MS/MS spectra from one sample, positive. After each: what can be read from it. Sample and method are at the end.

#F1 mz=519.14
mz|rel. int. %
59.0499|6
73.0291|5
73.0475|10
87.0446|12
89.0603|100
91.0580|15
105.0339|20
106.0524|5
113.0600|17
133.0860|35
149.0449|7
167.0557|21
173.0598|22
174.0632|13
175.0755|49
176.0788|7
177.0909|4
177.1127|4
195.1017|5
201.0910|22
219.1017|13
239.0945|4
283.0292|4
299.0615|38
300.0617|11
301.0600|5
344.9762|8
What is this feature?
Reads as metal adduct ion. RT = 557 s

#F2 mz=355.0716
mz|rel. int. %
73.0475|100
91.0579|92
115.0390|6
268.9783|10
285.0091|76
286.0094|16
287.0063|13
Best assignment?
Reads as siloxane background ion. RT = 564 s

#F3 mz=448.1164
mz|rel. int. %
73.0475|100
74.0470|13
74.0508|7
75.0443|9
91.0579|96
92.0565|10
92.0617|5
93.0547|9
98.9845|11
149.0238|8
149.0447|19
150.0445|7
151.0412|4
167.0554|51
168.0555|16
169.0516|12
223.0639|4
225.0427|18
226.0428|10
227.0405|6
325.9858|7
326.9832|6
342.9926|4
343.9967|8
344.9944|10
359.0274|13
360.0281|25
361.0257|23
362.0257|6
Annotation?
Fragments with one fitting formula: 169.0516 C9H5N4+, 93.0547 C3H9O3+, 75.0443 C3H7O2+. Formula: undetermined. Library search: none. RT = 558 s

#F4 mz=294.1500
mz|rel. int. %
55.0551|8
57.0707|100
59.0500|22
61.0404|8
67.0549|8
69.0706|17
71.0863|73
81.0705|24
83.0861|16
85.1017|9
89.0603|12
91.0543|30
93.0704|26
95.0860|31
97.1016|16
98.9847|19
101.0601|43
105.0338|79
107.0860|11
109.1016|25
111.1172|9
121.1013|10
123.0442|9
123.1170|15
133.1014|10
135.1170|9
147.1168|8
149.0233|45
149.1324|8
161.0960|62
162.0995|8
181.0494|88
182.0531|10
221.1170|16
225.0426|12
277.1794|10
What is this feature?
Likely iron adduct ion: FeC13H29NONa+. A better scan would help confirm this. RT = 564 s

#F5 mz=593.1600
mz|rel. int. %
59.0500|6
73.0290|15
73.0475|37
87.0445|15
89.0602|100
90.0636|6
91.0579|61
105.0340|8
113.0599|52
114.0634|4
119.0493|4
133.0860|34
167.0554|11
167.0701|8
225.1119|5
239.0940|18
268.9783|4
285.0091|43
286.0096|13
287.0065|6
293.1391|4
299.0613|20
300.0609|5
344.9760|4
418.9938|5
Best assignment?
Reads as siloxane background ion. A better scan would help confirm this. RT = 562 s

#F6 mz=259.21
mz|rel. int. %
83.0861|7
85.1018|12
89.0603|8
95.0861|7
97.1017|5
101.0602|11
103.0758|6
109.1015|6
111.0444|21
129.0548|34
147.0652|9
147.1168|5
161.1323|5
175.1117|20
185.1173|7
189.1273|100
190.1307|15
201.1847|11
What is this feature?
Fragments with one fitting formula: 97.1017 C7H13+, 85.1018 C6H13+, 83.0861 C6H11+. Formula: undetermined. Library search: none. RT = 556 s

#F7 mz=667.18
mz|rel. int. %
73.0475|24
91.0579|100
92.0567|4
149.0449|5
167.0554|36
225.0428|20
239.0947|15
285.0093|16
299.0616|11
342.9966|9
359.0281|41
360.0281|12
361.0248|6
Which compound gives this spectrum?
Reads as siloxane background ion. RT = 555 s

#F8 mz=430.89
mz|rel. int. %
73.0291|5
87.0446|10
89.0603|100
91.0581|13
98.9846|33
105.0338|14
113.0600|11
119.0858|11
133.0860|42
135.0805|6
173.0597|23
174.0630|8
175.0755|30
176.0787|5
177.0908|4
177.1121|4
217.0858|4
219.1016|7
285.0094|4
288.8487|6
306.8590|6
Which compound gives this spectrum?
Fragments with one fitting formula: 119.0858 C9H11+, 113.0600 C6H9O2+, 89.0603 C4H9O2+, 87.0446 C4H7O2+, 73.0291 C3H5O2+. Formula: undetermined. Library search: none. RT = 560 s

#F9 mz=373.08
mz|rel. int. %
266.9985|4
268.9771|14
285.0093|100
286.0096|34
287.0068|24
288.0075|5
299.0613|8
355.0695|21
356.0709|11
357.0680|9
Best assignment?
Reads as siloxane background ion. RT = 555 s

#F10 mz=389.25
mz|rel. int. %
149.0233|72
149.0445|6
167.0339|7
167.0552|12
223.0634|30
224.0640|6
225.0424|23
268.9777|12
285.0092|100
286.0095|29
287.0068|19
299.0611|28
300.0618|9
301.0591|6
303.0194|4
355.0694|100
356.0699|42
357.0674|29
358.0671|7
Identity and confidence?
Reads as siloxane background ion. RT = 563 s

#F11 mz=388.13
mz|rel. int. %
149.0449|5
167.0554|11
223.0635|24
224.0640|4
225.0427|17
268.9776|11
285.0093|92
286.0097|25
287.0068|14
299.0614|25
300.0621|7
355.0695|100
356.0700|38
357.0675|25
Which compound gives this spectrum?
Reads as siloxane background ion. RT = 555 s

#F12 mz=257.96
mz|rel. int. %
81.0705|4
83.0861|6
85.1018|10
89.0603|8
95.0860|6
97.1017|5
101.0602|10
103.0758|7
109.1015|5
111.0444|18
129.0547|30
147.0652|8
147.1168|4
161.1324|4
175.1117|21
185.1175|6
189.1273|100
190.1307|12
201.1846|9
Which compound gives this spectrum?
Formula: undetermined. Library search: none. RT = 558 s

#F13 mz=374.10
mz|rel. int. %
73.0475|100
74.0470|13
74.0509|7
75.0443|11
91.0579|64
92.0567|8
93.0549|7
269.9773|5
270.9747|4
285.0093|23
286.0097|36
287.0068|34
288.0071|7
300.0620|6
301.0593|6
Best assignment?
Reads as metal adduct ion. RT = 555 s

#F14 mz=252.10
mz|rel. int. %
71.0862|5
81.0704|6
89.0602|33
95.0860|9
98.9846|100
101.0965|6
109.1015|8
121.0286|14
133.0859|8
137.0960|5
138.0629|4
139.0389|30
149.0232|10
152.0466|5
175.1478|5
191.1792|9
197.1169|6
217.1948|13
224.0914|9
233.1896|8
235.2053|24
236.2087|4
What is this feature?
Likely iron adduct ion: FeC7H22N3O3+. A better scan would help confirm this. RT = 564 s

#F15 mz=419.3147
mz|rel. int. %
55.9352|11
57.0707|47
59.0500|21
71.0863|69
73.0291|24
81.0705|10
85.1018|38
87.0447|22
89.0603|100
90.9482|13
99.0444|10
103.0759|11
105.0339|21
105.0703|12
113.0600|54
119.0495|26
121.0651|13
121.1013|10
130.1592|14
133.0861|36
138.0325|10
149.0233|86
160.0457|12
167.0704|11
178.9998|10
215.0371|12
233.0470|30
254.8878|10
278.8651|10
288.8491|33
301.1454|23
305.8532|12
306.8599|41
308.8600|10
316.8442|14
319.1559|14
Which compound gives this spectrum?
Fragments with one fitting formula: 130.1592 C8H20N+, 121.1013 C9H13+, 121.0651 C8H9O+, 113.0600 C6H9O2+, 105.0703 C8H9+, 103.0759 C5H11O2+, 99.0444 C5H7O2+, 89.0603 C4H9O2+, 87.0447 C4H7O2+, 85.1018 C6H13+, 81.0705 C6H9+, 73.0291 C3H5O2+, 71.0863 C5H11+, 59.0500 C3H7O+, 57.0707 C4H9+. Formula: undetermined. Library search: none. RT = 554 s

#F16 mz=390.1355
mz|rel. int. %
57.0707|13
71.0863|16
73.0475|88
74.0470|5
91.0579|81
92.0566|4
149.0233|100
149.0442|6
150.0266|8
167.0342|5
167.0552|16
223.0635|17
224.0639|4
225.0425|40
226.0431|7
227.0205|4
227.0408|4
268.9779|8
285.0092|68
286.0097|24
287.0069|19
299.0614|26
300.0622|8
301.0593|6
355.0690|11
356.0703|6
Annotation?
Reads as siloxane background ion. RT = 565 s

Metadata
Organism or sample type: Theonella swinhoei
Acquired on: Q Exactive
Preparation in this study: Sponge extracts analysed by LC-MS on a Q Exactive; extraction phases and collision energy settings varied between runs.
Data set: Theonella swinhoei (white chemotype)
Repository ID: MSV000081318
